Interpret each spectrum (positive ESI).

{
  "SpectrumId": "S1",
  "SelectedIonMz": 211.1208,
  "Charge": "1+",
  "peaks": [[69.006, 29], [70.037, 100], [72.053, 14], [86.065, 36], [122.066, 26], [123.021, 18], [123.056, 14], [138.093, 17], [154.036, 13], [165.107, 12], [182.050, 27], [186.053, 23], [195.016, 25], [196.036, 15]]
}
Ion formula probably C14H15N2+. This scan alone may not settle the call. Much of the strong signal is not assigned to this ion. Eluted at 82 s.

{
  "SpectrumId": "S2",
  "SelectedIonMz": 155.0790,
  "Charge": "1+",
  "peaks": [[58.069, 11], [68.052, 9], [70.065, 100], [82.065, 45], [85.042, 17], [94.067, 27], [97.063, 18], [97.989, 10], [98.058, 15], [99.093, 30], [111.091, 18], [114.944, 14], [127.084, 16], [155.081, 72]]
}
Neutral losses: CO to 127.084. Small ions: 70.065 C4H8N+. No confident formula. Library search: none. Eluted at 27 s.

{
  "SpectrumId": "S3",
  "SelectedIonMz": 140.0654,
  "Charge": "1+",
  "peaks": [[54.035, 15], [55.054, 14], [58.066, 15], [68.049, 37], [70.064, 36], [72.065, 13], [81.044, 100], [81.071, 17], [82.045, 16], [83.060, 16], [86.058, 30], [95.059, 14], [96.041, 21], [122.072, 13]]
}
Small ions: 86.058 C4H8NO+, 70.064 C4H8N+. No confident formula. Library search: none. Eluted at 21 s.

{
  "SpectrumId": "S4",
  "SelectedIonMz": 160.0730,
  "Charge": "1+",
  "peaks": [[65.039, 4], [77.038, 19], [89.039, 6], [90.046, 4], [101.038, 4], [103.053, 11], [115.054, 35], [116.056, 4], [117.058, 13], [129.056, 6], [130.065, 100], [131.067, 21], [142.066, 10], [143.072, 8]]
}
[M+H]+ of C10H9NO; best candidate, uncertain: quinolin-4-ylmethanol, OCc1ccnc2ccccc12. Likely class: Quinolines and derivatives. Confidence 0.58. Eluted at 31 s.
Structure candidates for C10H9NO [M+H]+, most likely first: quinolin-4-ylmethanol, OCc1ccnc2ccccc12: 58%; other: 42%

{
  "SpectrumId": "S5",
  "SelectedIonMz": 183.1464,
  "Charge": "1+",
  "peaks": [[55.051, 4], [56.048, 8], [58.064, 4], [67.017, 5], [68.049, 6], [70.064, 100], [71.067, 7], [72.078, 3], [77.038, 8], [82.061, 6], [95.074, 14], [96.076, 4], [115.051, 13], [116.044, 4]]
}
Small ions: 70.064 C4H8N+, 56.048 C3H6N+. No confident formula. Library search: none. Eluted at 70 s.

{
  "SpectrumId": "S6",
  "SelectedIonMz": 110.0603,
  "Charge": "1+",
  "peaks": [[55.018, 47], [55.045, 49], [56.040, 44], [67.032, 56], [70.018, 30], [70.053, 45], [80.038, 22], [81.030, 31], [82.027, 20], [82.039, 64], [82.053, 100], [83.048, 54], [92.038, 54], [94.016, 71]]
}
C6H8NO+; most likely C6H7NO as [M+H]+. No structure assigned. Eluted at 23 s.

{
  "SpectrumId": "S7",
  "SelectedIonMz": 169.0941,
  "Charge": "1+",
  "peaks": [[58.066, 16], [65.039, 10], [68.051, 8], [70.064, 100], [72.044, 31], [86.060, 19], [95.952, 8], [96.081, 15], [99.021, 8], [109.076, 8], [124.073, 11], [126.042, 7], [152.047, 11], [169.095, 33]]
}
Neutral losses: CH3NO to 124.073. Small ions: 96.081 C6H10N+, 86.060 C4H8NO+, 72.044 C3H6NO+, 70.064 C4H8N+, 58.066 C3H8N+. No confident formula. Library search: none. Eluted at 35 s.

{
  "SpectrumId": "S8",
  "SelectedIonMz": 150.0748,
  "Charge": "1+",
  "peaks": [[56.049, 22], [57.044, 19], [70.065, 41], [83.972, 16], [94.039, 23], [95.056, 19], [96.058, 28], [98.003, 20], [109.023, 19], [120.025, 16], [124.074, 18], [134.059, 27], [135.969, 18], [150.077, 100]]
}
Small ions: 70.065 C4H8N+, 57.044 C2H5N2+, 56.049 C3H6N+. No confident formula. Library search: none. Eluted at 29 s.

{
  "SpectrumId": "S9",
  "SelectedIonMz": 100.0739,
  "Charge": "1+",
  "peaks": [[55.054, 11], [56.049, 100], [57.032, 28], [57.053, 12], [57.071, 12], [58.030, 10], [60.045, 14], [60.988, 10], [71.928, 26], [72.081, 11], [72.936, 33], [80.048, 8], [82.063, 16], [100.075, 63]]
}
Neutral losses: H2O to 82.063. C5H10NO+; most likely C5H9NO as [M+H]+. No structure assigned. Confidence 0.74. Eluted at 44 s.
Structure candidates for C5H11NO2 [M+H-H2O]+, most likely first: 5-aminopentanoate, NCCCCC(=O)O: 10%; other: 90%

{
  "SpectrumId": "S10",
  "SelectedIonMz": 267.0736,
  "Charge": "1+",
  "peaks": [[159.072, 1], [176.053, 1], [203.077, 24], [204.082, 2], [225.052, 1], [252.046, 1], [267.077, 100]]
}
Ion formula probably C10H16N2NaO3S+. Confidence 0.70. Eluted at 31 s.
Structure candidates for C10H16N2O3S [M+Na]+, most likely first: Cyclo(L-Pro-OMet), C[S+]([O-])CCC1NC(=O)C2CCCN2C1=O: 41%; other: 59%

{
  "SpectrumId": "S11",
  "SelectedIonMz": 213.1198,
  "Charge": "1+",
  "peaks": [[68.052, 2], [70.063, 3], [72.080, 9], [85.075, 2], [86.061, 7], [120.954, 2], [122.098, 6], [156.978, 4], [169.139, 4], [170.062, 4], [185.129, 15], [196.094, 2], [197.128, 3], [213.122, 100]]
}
Neutral losses: NH3 to 196.094. Small ions: 86.061 C4H8NO+, 85.075 C4H9N2+, 72.080 C4H10N+. No confident formula. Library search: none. Eluted at 41 s.

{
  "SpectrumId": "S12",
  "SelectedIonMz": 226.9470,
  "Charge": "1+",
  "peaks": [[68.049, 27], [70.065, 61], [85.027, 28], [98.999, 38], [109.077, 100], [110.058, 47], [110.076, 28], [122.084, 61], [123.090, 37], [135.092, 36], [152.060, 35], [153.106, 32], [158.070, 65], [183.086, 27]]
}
No confident formula. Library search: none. Eluted at 22 s.

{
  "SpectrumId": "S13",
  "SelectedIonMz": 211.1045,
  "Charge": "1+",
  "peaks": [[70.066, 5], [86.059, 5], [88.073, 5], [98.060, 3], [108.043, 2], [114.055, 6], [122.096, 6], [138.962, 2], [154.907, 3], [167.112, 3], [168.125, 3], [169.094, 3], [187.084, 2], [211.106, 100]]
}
Neutral losses: C2H2O to 169.094. Tentatively Cyclic-Pro-hyp, O=C1C2CC(O)CN2C(=O)C2CCCN12 or a related isomer (C10H14N2O3, [M+H]+). This scan alone may not settle the call. Confidence 0.55. Eluted at 32 s.
Structure candidates for C10H14N2O3 [M+H]+, most likely first: Cyclic-Pro-hyp, O=C1C2CC(O)CN2C(=O)C2CCCN12: 55%; other: 45%

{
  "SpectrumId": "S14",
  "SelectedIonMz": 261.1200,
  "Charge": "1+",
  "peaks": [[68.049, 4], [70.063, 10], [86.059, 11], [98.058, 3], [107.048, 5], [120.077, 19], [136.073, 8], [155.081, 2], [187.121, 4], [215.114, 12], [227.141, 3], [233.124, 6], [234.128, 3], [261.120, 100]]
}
Neutral losses: CO to 233.124, CH2O2 to 215.114, C2H2O3 to 187.121. Tentatively cyclo(tyrosyl-prolyl), O=C1NC(Cc2ccc(O)cc2)C(=O)N2CCCC12 or a related isomer (C14H16N2O3, [M+H]+). This scan alone may not settle the call. Confidence 0.53. Eluted at 59 s.
Structure candidates for C14H16N2O3 [M+H]+, most likely first: cyclo(tyrosyl-prolyl), O=C1NC(Cc2ccc(O)cc2)C(=O)N2CCCC12: 53%; cyclo(-L-Phe-D-6-Hyp), O=C1C(Cc2ccccc2)N=C(O)C2(O)CCCN12: 3%; other: 44%

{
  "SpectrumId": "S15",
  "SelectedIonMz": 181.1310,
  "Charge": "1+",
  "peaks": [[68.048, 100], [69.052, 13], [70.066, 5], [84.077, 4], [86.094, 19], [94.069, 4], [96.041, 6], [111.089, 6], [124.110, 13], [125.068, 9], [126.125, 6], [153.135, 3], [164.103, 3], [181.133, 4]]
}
Ion formula C10H17N2O+; adduct and structure open. This scan alone may not settle the call. Confidence 0.95. Eluted at 58 s.

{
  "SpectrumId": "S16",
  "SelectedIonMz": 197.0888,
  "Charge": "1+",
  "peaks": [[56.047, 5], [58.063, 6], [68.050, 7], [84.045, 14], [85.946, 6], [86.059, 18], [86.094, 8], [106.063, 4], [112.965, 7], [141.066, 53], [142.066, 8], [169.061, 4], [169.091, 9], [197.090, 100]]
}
Small ions: 86.059 C4H8NO+, 84.045 C4H6NO+, 68.050 C4H6N+, 58.063 C3H8N+. No confident formula. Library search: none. Eluted at 44 s.

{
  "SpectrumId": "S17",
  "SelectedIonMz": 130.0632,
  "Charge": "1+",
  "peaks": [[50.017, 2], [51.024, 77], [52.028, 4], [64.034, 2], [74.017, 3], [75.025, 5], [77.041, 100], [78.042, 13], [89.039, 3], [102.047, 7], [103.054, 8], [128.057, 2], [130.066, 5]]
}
Ion formula C9H8N+; adduct and structure open. This scan alone may not settle the call. Much of the strong signal is not assigned to this ion. Eluted at 76 s.

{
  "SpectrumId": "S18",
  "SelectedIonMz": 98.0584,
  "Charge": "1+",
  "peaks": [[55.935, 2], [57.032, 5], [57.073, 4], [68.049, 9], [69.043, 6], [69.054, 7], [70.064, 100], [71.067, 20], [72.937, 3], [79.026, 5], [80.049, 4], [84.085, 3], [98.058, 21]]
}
Neutral losses: CO to 70.064. Small ions: 70.064 C4H8N+, 68.049 C4H6N+. No confident formula. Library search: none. Eluted at 72 s.

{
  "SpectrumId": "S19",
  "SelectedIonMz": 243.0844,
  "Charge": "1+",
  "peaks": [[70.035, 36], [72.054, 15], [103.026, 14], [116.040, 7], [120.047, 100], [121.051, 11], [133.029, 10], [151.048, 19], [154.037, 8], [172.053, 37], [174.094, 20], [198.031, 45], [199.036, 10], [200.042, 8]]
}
Ion formula C12H11N4O2+; adduct and structure open. This scan alone may not settle the call. Eluted at 81 s.

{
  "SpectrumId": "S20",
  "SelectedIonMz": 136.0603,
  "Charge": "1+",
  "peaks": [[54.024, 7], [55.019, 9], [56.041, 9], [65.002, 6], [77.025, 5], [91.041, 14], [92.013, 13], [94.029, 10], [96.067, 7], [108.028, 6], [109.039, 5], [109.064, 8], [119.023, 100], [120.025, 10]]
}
Ion formula probably C5H6N5+. This scan alone may not settle the call. Eluted at 69 s.

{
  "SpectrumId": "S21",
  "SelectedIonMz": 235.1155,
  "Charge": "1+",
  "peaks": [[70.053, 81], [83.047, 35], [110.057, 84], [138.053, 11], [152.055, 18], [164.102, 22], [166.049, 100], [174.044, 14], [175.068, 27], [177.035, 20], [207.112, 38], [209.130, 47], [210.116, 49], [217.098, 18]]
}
Ion formula C11H15N4O2+; adduct and structure open. This scan alone may not settle the call. Eluted at 23 s.

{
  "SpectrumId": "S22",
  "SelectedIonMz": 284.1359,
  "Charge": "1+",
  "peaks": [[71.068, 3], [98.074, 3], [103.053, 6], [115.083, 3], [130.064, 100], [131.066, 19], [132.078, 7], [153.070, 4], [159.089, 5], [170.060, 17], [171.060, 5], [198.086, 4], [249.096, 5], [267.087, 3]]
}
[M+H]+ of C16H17N3O2: cyclo(L-Trp-L-Pro), O=C1NC(Cc2c[nH]c3ccccc23)C(=O)N2CCCC12, or an isomer much like it. Likely class: Carboxylic acids and derivatives. This scan alone may not settle the call. Confidence 0.91. Eluted at 80 s.
Structure candidates for C16H17N3O2 [M+H]+, most likely first: cyclo(L-Trp-L-Pro), O=C1NC(Cc2c[nH]c3ccccc23)C(=O)N2CCCC12: 91%; other: 9%

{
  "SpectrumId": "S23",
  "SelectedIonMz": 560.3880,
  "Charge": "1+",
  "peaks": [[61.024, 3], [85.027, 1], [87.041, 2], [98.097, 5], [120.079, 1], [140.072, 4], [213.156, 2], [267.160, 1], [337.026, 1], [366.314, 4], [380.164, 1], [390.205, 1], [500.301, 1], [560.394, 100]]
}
Ion formula probably C33H54NO6+. This scan alone may not settle the call. Eluted at 86 s.

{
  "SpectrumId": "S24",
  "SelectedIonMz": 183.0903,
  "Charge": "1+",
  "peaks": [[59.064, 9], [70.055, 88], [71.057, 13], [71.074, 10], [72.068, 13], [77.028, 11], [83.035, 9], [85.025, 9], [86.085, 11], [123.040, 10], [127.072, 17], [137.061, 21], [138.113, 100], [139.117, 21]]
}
Ion formula C12H11N2+; adduct and structure open. This scan alone may not settle the call. Much of the strong signal is not assigned to this ion. Eluted at 69 s.

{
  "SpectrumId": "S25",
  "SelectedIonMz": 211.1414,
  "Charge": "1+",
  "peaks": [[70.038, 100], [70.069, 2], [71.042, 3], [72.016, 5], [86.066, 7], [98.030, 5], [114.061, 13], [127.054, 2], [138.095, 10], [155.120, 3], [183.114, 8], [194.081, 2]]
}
Ion formula probably C11H19N2O2+. Much of the strong signal is not assigned to this ion. Eluted at 73 s.

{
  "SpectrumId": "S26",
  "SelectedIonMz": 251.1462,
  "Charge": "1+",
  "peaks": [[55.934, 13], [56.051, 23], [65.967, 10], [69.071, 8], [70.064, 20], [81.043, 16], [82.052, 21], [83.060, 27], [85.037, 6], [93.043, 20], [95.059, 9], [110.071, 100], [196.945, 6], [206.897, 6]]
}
Small ions: 83.060 C4H7N2+, 70.064 C4H8N+, 69.071 C5H9+. No confident formula. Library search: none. Eluted at 29 s.

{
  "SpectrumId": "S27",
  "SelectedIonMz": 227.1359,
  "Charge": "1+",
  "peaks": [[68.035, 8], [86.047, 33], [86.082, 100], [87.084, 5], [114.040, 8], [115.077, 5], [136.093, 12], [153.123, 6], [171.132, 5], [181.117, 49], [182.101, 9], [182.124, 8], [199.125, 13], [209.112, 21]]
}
Ion formula probably C11H19N2O3+. This scan alone may not settle the call. Eluted at 56 s.

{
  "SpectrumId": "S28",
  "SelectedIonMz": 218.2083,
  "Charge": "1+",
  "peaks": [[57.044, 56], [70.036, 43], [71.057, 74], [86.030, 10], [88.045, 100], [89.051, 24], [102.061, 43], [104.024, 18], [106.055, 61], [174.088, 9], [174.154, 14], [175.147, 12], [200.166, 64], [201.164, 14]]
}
Ion formula C12H28NO2+; adduct and structure open. This scan alone may not settle the call. Much of the strong signal is not assigned to this ion. Eluted at 83 s.

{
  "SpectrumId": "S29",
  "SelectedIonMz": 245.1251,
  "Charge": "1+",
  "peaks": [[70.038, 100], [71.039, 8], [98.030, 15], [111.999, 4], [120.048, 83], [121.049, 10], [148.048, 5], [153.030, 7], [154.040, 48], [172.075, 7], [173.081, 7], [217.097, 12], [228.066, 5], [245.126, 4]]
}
Ion formula probably C14H17N2O2+. This scan alone may not settle the call. Much of the strong signal is not assigned to this ion. Eluted at 73 s.

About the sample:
Organism: Antarctic bacteria
MS platform: Agilent QTOF
Study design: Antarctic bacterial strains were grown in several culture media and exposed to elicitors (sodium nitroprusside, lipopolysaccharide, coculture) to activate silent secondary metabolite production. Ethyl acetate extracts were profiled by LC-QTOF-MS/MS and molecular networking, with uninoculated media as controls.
Treatment: sodium nitroprusside (SNP)
Study: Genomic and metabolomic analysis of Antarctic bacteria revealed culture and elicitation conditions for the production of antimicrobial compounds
Keywords: Metabolome, Antarctic, Bacteria
Accession: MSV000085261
